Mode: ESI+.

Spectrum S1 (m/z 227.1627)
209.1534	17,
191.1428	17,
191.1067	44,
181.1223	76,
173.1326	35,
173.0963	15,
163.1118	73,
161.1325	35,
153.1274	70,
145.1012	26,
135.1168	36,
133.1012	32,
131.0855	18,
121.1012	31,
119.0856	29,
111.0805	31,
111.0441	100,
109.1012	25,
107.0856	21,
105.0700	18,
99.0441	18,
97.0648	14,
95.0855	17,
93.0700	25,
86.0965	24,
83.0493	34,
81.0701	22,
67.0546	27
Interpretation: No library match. No formula scored well. Precursor loses H2O to 209.1534, 2 H2O to 191.1428. By mass alone: 161.1325 C12H17+, 135.1168 C10H15+, 109.1012 C8H13+, 107.0856 C8H11+, 95.0855 C7H11+, 93.0700 C7H9+, 81.0701 C6H9+, 67.0546 C5H7+. Elutes at 179 s.

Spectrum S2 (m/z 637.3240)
637.3233	15 (C34H45N4O8+ precursor),
512.2390	4 (C27H34N3O7+),
469.2571	6,
345.1775	7,
344.1733	100 (C19H24N2O4+•),
343.1655	35 (C19H23N2O4+),
271.1439	6 (C16H19N2O2+)
Interpretation: C34H45N4O8+; most likely C17H22N2O4 as [2M+H]+. No structure assigned. This ion alone may not settle the call. Elutes at 181 s.

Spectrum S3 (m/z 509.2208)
367.1557	5 (C22H23O5+),
355.1543	9 (C21H23O5+),
340.1317	4,
337.1430	11 (C21H21O4+),
323.1277	7 (C20H19O4+),
311.1268	18 (C19H19O4+),
309.1115	7 (C19H17O4+),
299.1273	5 (C18H19O4+),
297.1116	18 (C18H17O4+),
285.1119	10 (C17H17O4+),
283.0965	5 (C17H15O4+),
279.1011	5 (C18H15O3+),
277.0855	8 (C18H13O3+),
265.0858	13 (C17H13O3+),
249.0909	6 (C17H13O2+),
237.0911	5 (C16H13O2+),
207.1017	17 (C12H15O3+),
195.1015	21 (C11H15O3+),
189.0911	33 (C12H13O2+),
177.0909	6 (C11H13O2+),
175.0754	29 (C11H11O2+),
163.0755	10 (C10H11O2+),
161.0960	6 (C11H13O+),
161.0598	35 (C10H9O2+),
151.0755	39 (C9H11O2+),
149.0598	9 (C9H9O2+),
137.0598	100 (C8H9O2+),
131.0492	6 (C9H7O+)
Interpretation: C29H33O8+; most likely C29H32O8 as [M+H]+. No structure assigned. Elutes at 181 s.

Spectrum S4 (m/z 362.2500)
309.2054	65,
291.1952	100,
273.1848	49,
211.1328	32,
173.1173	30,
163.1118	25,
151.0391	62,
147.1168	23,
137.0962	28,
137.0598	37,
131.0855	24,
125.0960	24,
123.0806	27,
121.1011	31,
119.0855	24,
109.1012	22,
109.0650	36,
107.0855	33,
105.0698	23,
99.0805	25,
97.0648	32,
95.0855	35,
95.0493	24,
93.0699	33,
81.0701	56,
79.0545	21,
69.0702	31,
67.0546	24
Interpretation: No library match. No formula scored well. By mass alone: 147.1168 C11H15+, 131.0855 C10H11+, 119.0855 C9H11+, 109.1012 C8H13+, 107.0855 C8H11+, 105.0698 C8H9+, 95.0855 C7H11+, 93.0699 C7H9+, 81.0701 C6H9+, 79.0545 C6H7+, 69.0702 C5H9+, 67.0546 C5H7+. Elutes at 185 s.

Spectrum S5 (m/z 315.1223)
315.1230	4 (C18H19O5+ precursor),
297.1115	15 (C18H17O4+ loss of H2O),
279.1012	12 (C18H15O3+ loss of 2 H2O),
165.0548	9 (C9H9O3+),
149.0598	20 (C9H9O2+),
145.0649	8 (C10H9O+),
133.0648	100 (C9H9O+),
123.0441	18 (C7H7O2+),
107.0492	19 (C7H7O+)
Interpretation: Tentatively 6-Hydroxyenterolactone, O=C1OCC(Cc2cccc(O)c2)C1Cc1cc(O)ccc1O or a related isomer (C18H18O5, [M+H]+). Likely class: Furanoid lignans. Elutes at 185 s.
Chance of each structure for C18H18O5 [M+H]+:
5-Hydroxyenterolactone, O=C1OCC(Cc2cccc(O)c2)C1Cc1cc(O)cc(O)c1 0.26
4'-Hydroxyenterolactone, O=C1OCC(Cc2ccc(O)c(O)c2)C1Cc1cccc(O)c1 0.10
4-Hydroxyenterolactone, O=C1OCC(Cc2cccc(O)c2)C1Cc1ccc(O)c(O)c1 0.08
6'-Hydroxyenterolactone, O=C1OCC(Cc2cc(O)ccc2O)C1Cc1cccc(O)c1 0.04
6-Hydroxyenterolactone, O=C1OCC(Cc2cccc(O)c2)C1Cc1cc(O)ccc1O 0.04
other 0.48

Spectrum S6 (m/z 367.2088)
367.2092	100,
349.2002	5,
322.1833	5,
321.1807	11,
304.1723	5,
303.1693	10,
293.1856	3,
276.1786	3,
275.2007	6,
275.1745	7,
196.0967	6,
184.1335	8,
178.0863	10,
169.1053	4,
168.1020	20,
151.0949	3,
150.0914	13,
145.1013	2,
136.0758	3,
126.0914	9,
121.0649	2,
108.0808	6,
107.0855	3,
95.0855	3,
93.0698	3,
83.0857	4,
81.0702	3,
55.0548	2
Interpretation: Ion formula probably C18H32NaO6+. Elutes at 186 s.

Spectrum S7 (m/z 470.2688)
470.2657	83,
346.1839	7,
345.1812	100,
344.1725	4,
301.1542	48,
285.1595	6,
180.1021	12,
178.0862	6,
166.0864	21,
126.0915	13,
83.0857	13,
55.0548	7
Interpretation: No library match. No formula scored well. By mass alone: 83.0857 C6H11+, 55.0548 C4H7+. Elutes at 186 s.

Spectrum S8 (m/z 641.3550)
322.1840	5,
321.1807	100 (C17H25N2O4+),
303.1697	58 (C17H23N2O3+),
293.1855	14 (C16H25N2O3+),
275.1751	40 (C16H23N2O2+),
233.1648	4 (C14H21N2O+),
196.0968	28 (C10H14NO3+),
178.0863	47 (C10H12NO2+),
168.1020	84 (C9H14NO2+),
150.0915	47 (C9H12NO+),
136.0757	5 (C8H10NO+),
126.0914	23 (C7H12NO+),
108.0808	22 (C7H10N+),
83.0857	6 (C6H11+)
Interpretation: Ion formula probably C34H49N4O8+. This ion alone may not settle the call. Elutes at 187 s.

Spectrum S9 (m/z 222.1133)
222.1127	100 (C12H16NO3+ precursor),
207.0892	3,
198.0781	2,
184.0807	18,
180.1019	5 (C10H14NO2+ loss of C2H2O),
175.0754	8 (C11H11O2+ loss of CH5NO),
163.0755	46 (C10H11O2+ loss of C2H5NO),
137.0598	5 (C8H9O2+ loss of C4H7NO),
131.0492	49 (C9H7O+ loss of C3H9NO2),
103.0542	6 (C8H7+),
60.0449	2 (C2H6NO+)
Interpretation: Tentatively N-[3-(4-hydroxy-3-methoxyphenyl)prop-2-enyl]acetamide, COc1cc(C=CCNC(C)=O)ccc1O (C12H15NO3, [M+H]+). Likely class: Phenols. Elutes at 187 s.
Chance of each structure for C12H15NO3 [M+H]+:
N-[3-(4-hydroxy-3-methoxyphenyl)prop-2-enyl]acetamide, COc1cc(C=CCNC(C)=O)ccc1O 0.64
other 0.36

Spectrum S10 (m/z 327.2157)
299.1276	23,
291.1948	100 (C18H27O3+ loss of 2 H2O),
277.0862	16,
273.1846	36 (C18H25O2+ loss of 3 H2O),
235.1307	17,
163.0754	18 (C10H11O2+),
151.0391	37 (C8H7O3+),
149.0963	25 (C10H13O+),
147.0805	16 (C10H11O+),
145.1013	15 (C11H13+),
137.0598	19 (C8H9O2+),
133.0648	16 (C9H9O+),
125.0963	18 (C8H13O+),
123.0805	38 (C8H11O+),
121.1013	16,
121.0648	18 (C8H9O+),
119.0855	15 (C9H11+),
109.1012	15 (C8H13+),
109.0649	25 (C7H9O+),
107.0856	19 (C8H11+),
107.0492	47 (C7H7O+),
105.0700	16 (C8H9+),
99.0806	15 (C6H11O+),
97.0648	14 (C6H9O+),
95.0856	25 (C7H11+),
93.0700	21 (C7H9+),
81.0701	36 (C6H9+),
67.0546	16 (C5H7+)
Interpretation: Ion formula probably C18H31O5+. Elutes at 188 s.
Chance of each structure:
delta14-10-PhytoF, CCC(O)C=CC1OC(C(O)CCCCCCCC(=O)O)CC1O as [M+H-H2O]+ 0.15
CCC(O)C1CC(C=CC=CCCCCCCCC(=O)O)OO1 as [M+H]+ 0.05
other 0.80

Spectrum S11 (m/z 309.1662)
309.1668	100 (C15H26NaO5+ precursor),
291.1949	9,
291.1565	35 (C15H24NaO4+ loss of H2O),
290.2112	3,
273.1838	6,
149.0963	3 (C10H13O+),
147.0804	3 (C10H11O+),
145.1013	3 (C11H13+),
135.0804	3 (C9H11O+),
133.1013	3 (C10H13+),
131.0856	4 (C10H11+),
125.0962	4 (C8H13O+),
123.0805	7 (C8H11O+),
121.1012	4,
119.0856	4 (C9H11+),
109.0649	6 (C7H9O+),
107.0856	5 (C8H11+),
105.0699	3 (C8H9+),
99.0805	3 (C6H11O+),
97.1013	3 (C7H13+),
95.0856	4 (C7H11+),
95.0492	3 (C6H7O+),
93.0700	5 (C7H9+),
83.0857	3 (C6H11+),
81.0701	10 (C6H9+),
79.0545	4 (C6H7+),
67.0547	4 (C5H7+),
57.0340	3 (C3H5O+)
Interpretation: Ion formula probably C15H26NaO5+. Elutes at 189 s.

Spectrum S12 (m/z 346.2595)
346.2594	16 (C18H36NO5+ precursor),
232.1545	5 (C11H22NO4+),
215.0819	5,
214.1438	4 (C11H20NO3+),
211.1329	10,
196.1333	7,
173.1174	11 (C9H17O3+),
163.0755	11 (C10H11O2+),
160.1334	11 (C8H18NO2+),
142.1228	9,
139.1118	5 (C9H15O+),
99.0805	5 (C6H11O+),
60.0449	100
Interpretation: Ion formula probably C18H36NO5+. A better scan would help confirm this. Elutes at 191 s.

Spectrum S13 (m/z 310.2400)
310.2371	100 (C18H32NO3+ precursor),
293.2326	4,
292.2267	51 (C18H30NO2+ loss of H2O),
138.1277	11 (C9H16N+),
109.1012	2 (C8H13+),
81.0701	3 (C6H9+),
68.0498	2 (C4H6N+),
67.0546	2 (C5H7+)
Interpretation: Ion formula probably C18H32NO3+. Elutes at 193 s.

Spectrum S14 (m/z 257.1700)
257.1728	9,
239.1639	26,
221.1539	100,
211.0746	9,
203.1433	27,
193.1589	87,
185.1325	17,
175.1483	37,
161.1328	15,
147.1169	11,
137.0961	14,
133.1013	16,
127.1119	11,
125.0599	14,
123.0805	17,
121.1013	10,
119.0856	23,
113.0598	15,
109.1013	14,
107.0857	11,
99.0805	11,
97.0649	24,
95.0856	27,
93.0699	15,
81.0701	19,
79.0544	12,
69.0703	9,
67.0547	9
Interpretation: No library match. No formula scored well. By mass alone: 109.1013 C8H13+, 107.0857 C8H11+, 95.0856 C7H11+, 93.0699 C7H9+, 81.0701 C6H9+, 79.0544 C6H7+, 69.0703 C5H9+, 67.0547 C5H7+. Elutes at 194 s.

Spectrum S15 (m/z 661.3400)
536.2594	14 (C26H38N3O9+),
518.2494	21 (C26H36N3O8+),
500.2407	34,
459.2143	12 (C24H31N2O7+),
458.2279	28 (C24H32N3O6+),
411.1773	31 (C19H27N2O8+),
393.1667	18 (C19H25N2O7+),
351.1571	11 (C17H23N2O6+),
333.1447	34 (C17H21N2O5+),
303.1696	100 (C17H23N2O3+),
295.1657	22 (C15H23N2O4+),
289.1550	26 (C16H21N2O3+),
280.0813	36 (C13H14NO6+),
236.0918	41 (C12H14NO4+),
218.0810	14 (C12H12NO3+),
195.1495	15 (C11H19N2O+),
194.0813	11 (C10H12NO3+),
193.1336	17 (C11H17N2O+),
180.1020	57 (C10H14NO2+),
170.0815	21 (C8H12NO3+),
166.0860	16 (C9H12NO2+),
164.0705	15 (C9H10NO2+),
137.0597	31 (C8H9O2+),
135.1169	11 (C10H15+),
126.0913	37 (C7H12NO+),
88.0759	27 (C4H10NO+),
83.0856	14 (C6H11+),
72.0810	17 (C4H10N+)
Interpretation: Ion formula probably C33H49N4O10+. Elutes at 199 s.

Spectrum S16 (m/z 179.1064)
179.1067	68 (C11H15O2+ precursor),
161.0962	54 (C11H13O+ loss of H2O),
161.0599	56,
151.1118	8 (C10H15O+ loss of CO),
147.0441	100,
143.0857	16 (C11H11+ loss of 2 H2O),
137.0600	4 (C8H9O2+ loss of C3H6),
135.0806	5 (C9H11O+ loss of C2H4O),
133.1012	36 (C10H13+ loss of CH2O2),
133.0649	19 (C9H9O+ loss of C2H6O),
120.0526	5,
119.0856	17 (C9H11+ loss of C2H4O2),
119.0492	57 (C8H7O+ loss of C3H8O),
117.0699	11 (C9H9+ loss of C2H6O2),
116.0021	5,
113.0597	6 (C6H9O2+ loss of C5H6),
105.0700	23 (C8H9+ loss of C3H6O2),
105.0336	19 (C7H5O+ loss of C4H10O),
97.9914	7,
95.0492	13 (C6H7O+ loss of C5H8O),
91.0543	33 (C7H7+ loss of C4H8O2),
79.0544	5 (C6H7+),
67.0546	8 (C5H7+),
58.0656	12,
56.9653	16,
55.0184	26 (C3H3O+)
Interpretation: The ion is C11H15O2+. Elutes at 199 s.

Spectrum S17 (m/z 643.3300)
518.2493	17 (C26H36N3O8+),
500.2391	33 (C26H34N3O7+),
482.2307	15,
375.1555	9 (C19H23N2O6+),
365.1713	12 (C18H25N2O6+),
357.1448	13 (C19H21N2O5+),
347.1604	29 (C18H23N2O5+),
329.1489	17 (C18H21N2O4+),
308.1120	9 (C15H18NO6+),
304.1747	14,
303.1697	100 (C17H23N2O3+),
291.1700	16 (C16H23N2O3+),
287.1375	11 (C16H19N2O3+),
273.1601	9 (C16H21N2O2+),
271.0958	15 (C16H15O4+),
193.0858	19 (C11H13O3+),
184.0964	9 (C9H14NO3+),
180.1021	47 (C10H14NO2+),
166.0864	20 (C9H12NO2+),
161.0599	11 (C10H9O2+),
151.0395	8 (C8H7O3+),
149.0597	7 (C9H9O2+),
137.0596	23 (C8H9O2+),
126.0914	47 (C7H12NO+),
120.0811	12 (C8H10N+),
86.0966	13 (C5H12N+),
83.0857	25 (C6H11+),
55.0548	13 (C4H7+)
Interpretation: C33H47N4O9+; most likely C33H46N4O9 as [M+H]+. No structure assigned. Elutes at 200 s.

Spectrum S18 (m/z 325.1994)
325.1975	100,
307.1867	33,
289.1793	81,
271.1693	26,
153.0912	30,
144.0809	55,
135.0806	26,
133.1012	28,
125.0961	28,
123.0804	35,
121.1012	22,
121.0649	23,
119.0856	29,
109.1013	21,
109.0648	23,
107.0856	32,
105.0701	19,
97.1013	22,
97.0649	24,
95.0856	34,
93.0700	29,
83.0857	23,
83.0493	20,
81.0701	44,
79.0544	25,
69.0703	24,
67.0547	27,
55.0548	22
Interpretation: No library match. No formula scored well. Precursor loses 2 H2O to 289.1793, 3 H2O to 271.1693. By mass alone: 144.0809 C10H10N+, 133.1012 C10H13+, 119.0856 C9H11+, 109.1013 C8H13+, 107.0856 C8H11+, 105.0701 C8H9+, 97.1013 C7H13+, 95.0856 C7H11+, 93.0700 C7H9+, 83.0857 C6H11+, 81.0701 C6H9+, 79.0544 C6H7+, 69.0703 C5H9+, 67.0547 C5H7+, 55.0548 C4H7+. Elutes at 200 s.

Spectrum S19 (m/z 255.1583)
255.1568	45 (C14H23O4+ precursor),
237.1848	23,
237.1479	18 (C14H21O3+ loss of H2O),
219.1387	25 (C14H19O2+ loss of 2 H2O),
197.0961	100,
191.1428	15 (C13H19O+ loss of CH2O2 + H2O),
173.1330	34 (C13H17+ loss of CH6O4),
145.1010	19 (C11H13+),
135.1168	43 (C10H15+),
133.1008	20 (C10H13+),
131.0855	20 (C10H11+),
121.1013	28,
119.0854	15 (C9H11+),
112.0758	81,
111.0807	16 (C7H11O+),
109.1012	29 (C8H13+),
107.0855	39 (C8H11+),
99.0806	23 (C6H11O+),
97.0650	28 (C6H9O+),
95.0856	46 (C7H11+),
93.0699	39 (C7H9+),
85.0649	16 (C5H9O+),
83.0858	22 (C6H11+),
81.0701	53 (C6H9+),
79.0545	18 (C6H7+),
69.0703	39 (C5H9+),
67.0547	27 (C5H7+),
55.0547	17 (C4H7+)
Interpretation: Ion formula probably C14H23O4+. Elutes at 200 s.

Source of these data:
Organism or sample type: Homo sapiens
MS platform: Q Exactive
Preparation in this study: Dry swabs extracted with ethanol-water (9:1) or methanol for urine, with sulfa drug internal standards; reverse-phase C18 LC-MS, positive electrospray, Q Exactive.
Method: C18 positive ESI, Q Exactive
Material: feces
Clinical group: healthy
Extract: ethanol-water (9:1)
Study: Amerindians UrbanizationGradient
